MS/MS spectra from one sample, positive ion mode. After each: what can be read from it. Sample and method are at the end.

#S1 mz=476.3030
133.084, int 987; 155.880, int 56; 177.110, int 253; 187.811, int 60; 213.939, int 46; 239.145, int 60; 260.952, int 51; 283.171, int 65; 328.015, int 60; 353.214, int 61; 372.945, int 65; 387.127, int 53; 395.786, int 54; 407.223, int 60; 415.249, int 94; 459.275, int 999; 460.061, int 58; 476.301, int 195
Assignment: Likely decaethylene glycol, OCCOCCOCCOCCOCCOCCOCCOCCOCCOCCO (C20H42O11, [M+NH4]+). (p = 0.77). Observed at 3.2 min.
Candidates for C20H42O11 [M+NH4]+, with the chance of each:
decaethylene glycol, OCCOCCOCCOCCOCCOCCOCCOCCOCCOCCO 0.77
none of these 0.23
Peak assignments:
m/z 476.301 C20H46NO11+ (precursor)
m/z 459.275 C20H43O11+ loss of NH3
m/z 415.249 C18H39O10+ (*OCCOCCOCCOCCOCCOCCOCCOCCOCCO)
m/z 283.171 C12H27O7+ (*OCCOCCOCCOCCOCCOCCO)
m/z 177.110 C8H17O4+ (*CCOCCOCCOCCO)
m/z 133.084 C6H13O3+ (*CCOCCOCCO)

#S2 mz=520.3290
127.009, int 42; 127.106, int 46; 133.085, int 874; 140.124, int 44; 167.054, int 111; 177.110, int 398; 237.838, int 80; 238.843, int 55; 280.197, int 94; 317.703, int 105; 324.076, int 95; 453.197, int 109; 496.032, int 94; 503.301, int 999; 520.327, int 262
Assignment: Likely undecaethylene glycol, OCCOCCOCCOCCOCCOCCOCCOCCOCCOCCOCCO (C22H46O12, [M+NH4]+). (p = 0.74). Observed at 3.4 min.
Candidates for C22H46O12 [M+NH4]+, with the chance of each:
undecaethylene glycol, OCCOCCOCCOCCOCCOCCOCCOCCOCCOCCOCCO 0.74
none of these 0.26
Peak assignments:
m/z 520.327 C22H50NO12+ (precursor)
m/z 503.301 C22H47O12+ loss of NH3
m/z 177.110 C8H17O4+ (*CCOCCOCCOCCO)
m/z 167.054 C5H11O6+
m/z 133.085 C6H13O3+ (*CCOCCOCCO)

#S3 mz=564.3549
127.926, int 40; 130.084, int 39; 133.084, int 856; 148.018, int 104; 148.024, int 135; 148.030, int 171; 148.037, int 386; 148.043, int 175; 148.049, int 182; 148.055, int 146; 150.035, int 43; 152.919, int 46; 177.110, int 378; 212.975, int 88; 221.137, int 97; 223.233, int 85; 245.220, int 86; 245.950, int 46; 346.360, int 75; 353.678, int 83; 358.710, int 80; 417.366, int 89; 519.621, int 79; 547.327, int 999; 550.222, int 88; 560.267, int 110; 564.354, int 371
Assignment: Ion formula probably C24H54NO13+. (p = 0.74). Observed at 3.5 min.
Peak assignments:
m/z 564.354 C24H54NO13+ (precursor)
m/z 547.327 C24H51O13+ loss of NH3
m/z 221.137 C10H21O5+
m/z 177.110 C8H17O4+
m/z 133.084 C6H13O3+

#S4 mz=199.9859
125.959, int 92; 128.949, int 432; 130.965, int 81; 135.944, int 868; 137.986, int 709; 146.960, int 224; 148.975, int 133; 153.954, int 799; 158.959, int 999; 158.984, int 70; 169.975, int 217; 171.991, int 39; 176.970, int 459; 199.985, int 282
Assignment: Likely inorganic or metal-containing ion. (p = 0.80). Observed at 3.6 min.

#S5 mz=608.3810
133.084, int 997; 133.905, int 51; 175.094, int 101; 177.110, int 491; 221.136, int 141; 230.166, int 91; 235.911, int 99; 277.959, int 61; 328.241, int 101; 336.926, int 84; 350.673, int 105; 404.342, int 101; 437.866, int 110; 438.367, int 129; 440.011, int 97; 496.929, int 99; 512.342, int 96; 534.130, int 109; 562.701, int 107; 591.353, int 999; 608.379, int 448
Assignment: Likely HO-PEG13-OH, OCCOCCOCCOCCOCCOCCOCCOCCOCCOCCOCCOCCOCCO (C26H54O14, [M+NH4]+). (p = 0.78). Observed at 3.7 min.
Candidates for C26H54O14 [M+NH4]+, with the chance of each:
HO-PEG13-OH, OCCOCCOCCOCCOCCOCCOCCOCCOCCOCCOCCOCCOCCO 0.78
none of these 0.22
Peak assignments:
m/z 608.379 C26H58NO14+ (precursor)
m/z 591.353 C26H55O14+ loss of NH3
m/z 221.136 C10H21O5+ (*CCOCCOCCOCCOCCO)
m/z 177.110 C8H17O4+ (*CCOCCOCCOCCO)
m/z 175.094 C8H15O4+
m/z 133.084 C6H13O3+ (*CCOCCOCCO)

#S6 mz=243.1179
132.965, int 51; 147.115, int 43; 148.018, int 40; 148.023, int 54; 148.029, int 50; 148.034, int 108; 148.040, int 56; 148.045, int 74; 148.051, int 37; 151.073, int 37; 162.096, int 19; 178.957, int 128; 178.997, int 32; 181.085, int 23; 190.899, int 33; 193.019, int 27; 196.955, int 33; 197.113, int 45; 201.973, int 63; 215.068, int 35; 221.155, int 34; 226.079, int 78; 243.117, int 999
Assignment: Neutral losses: CH2O2 to 197.113. No confident formula. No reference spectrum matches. Observed at 3.9 min.

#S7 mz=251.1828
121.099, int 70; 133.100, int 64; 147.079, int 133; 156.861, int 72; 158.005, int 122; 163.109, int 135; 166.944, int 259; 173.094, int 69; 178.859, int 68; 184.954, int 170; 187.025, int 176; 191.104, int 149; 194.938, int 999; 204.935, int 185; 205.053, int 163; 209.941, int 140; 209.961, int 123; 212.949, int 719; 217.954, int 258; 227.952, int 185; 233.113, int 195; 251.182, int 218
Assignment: No confident formula. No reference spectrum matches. Observed at 3.9 min.

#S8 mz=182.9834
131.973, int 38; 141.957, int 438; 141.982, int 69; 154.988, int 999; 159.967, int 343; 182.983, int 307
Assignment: Likely inorganic or metal-containing ion. (p = 0.80). Observed at 4.1 min.

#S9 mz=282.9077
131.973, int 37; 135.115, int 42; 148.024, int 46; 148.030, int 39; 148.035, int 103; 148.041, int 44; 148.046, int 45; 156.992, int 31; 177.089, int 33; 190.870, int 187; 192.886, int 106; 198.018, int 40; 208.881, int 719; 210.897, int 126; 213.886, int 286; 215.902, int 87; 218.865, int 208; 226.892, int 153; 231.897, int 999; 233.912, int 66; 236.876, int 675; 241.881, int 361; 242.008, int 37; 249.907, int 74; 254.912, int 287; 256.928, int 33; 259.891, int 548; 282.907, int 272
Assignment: Likely inorganic or metal-containing ion. (p = 0.80). Observed at 4.1 min.

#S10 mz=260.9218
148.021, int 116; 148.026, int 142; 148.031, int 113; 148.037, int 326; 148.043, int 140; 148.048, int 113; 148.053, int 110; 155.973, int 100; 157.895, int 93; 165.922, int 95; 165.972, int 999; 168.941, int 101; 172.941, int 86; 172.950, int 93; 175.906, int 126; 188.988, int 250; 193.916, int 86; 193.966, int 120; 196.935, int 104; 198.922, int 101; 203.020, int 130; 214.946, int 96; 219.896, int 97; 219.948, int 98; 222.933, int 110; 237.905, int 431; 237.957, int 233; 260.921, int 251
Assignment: Likely inorganic or metal-containing ion. (p = 0.80). Observed at 4.4 min.

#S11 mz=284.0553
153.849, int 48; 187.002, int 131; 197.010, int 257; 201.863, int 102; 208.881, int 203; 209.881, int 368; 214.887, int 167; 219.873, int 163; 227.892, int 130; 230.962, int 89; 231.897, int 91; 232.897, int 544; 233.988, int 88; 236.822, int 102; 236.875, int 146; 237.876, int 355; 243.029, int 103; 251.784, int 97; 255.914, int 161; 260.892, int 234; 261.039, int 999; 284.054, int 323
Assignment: Likely inorganic or metal-containing ion. (p = 0.65). Observed at 4.5 min.

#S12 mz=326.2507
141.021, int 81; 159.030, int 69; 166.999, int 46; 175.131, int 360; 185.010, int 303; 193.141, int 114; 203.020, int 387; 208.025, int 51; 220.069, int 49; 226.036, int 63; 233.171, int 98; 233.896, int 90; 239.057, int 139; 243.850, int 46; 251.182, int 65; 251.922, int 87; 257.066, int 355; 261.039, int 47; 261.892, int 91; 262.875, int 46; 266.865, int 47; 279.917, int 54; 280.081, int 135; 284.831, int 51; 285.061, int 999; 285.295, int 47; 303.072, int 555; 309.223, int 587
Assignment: The ion is C15H36NO6+. A better scan would help confirm this. Some main peaks are unassigned, so the spectrum may be mixed. Observed at 4.6 min.

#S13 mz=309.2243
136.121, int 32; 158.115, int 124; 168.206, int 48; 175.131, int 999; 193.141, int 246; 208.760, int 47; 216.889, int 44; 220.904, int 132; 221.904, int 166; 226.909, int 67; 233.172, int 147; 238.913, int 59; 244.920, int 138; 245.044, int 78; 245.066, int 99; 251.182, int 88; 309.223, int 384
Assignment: Likely formula C15H32O6 ([M+H]+, ion C15H33O6+). A better scan would help confirm this. (p = 0.85). Observed at 4.6 min.
Candidates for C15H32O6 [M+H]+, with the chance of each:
PPG (5), CC(O)COC(C)COC(C)COC(C)COC(C)CO 0.15
OCCCOCCCOCCCOCCCOCCCO 0.13
CC(O)COCC(C)OC(C)COCC(C)OC(C)CO 0.05
none of these 0.67
Peak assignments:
m/z 309.223 C15H33O6+ (precursor)
m/z 251.182 C12H27O5+ loss of C3H6O
m/z 233.172 C12H25O4+ loss of C3H8O2
m/z 193.141 C9H21O4+
m/z 175.131 C9H19O3+

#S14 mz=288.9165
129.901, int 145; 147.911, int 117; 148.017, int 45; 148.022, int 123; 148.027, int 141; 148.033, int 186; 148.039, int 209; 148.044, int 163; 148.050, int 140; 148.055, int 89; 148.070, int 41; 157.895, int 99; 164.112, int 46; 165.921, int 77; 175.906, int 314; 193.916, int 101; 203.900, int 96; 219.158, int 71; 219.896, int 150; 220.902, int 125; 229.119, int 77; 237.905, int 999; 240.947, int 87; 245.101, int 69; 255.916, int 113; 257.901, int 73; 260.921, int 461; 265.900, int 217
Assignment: Likely inorganic or metal-containing ion. (p = 0.80). Observed at 5.1 min.

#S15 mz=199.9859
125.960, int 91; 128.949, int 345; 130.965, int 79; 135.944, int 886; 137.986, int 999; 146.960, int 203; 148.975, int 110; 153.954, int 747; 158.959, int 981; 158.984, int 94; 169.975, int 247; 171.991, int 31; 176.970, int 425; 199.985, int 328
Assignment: Likely inorganic or metal-containing ion. (p = 0.80). Observed at 5.2 min.

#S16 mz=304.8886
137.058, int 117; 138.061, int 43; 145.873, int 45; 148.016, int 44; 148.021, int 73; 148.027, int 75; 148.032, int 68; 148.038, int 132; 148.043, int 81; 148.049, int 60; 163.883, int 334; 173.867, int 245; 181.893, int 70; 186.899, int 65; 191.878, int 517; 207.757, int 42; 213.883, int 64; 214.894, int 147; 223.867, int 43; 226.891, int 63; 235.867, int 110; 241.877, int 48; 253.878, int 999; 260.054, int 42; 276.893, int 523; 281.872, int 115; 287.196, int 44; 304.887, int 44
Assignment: Likely inorganic or metal-containing ion. (p = 0.80). Observed at 5.2 min.

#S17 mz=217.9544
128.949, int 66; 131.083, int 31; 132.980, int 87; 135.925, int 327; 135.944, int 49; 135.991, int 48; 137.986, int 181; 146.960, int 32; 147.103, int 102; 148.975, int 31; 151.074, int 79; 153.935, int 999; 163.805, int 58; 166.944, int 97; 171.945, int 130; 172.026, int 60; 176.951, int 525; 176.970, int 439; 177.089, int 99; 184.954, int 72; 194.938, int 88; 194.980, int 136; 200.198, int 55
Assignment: Likely inorganic or metal-containing ion. (p = 0.80). Observed at 5.7 min.

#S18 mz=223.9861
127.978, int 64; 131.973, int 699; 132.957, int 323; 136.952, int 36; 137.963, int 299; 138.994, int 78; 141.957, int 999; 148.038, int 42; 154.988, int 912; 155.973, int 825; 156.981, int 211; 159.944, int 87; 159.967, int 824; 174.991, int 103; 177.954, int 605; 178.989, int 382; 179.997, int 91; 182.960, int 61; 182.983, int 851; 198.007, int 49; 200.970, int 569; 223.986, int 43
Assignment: Likely inorganic or metal-containing ion. (p = 0.80). Observed at 5.8 min.

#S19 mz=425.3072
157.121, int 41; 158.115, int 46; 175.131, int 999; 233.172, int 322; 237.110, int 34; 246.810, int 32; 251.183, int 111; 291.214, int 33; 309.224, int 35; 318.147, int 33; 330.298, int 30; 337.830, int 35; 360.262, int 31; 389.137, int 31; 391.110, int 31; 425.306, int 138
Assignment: Likely formula C21H44O8 ([M+H]+, ion C21H45O8+). (p = 0.76). Observed at 6.1 min.
Candidates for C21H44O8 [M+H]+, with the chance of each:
PPG (7), CC(O)COC(C)COC(C)COC(C)COC(C)COC(C)COC(C)CO 0.30
OCCCOCCCOCCCOCCCOCCCOCCCOCCCO 0.04
none of these 0.66
Peak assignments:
m/z 425.306 C21H45O8+ (precursor)
m/z 251.183 C12H27O5+
m/z 233.172 C12H25O4+
m/z 175.131 C9H19O3+
m/z 157.121 C9H17O2+

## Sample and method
Instrument: Orbitrap Fusion
Preparation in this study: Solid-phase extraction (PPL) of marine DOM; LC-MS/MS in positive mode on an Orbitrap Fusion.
Run details: method: positive mode MS2, Orbitrap Fusion; run type: pooled QC
Study: DOM Interlab-LCMS 2021 - lab20
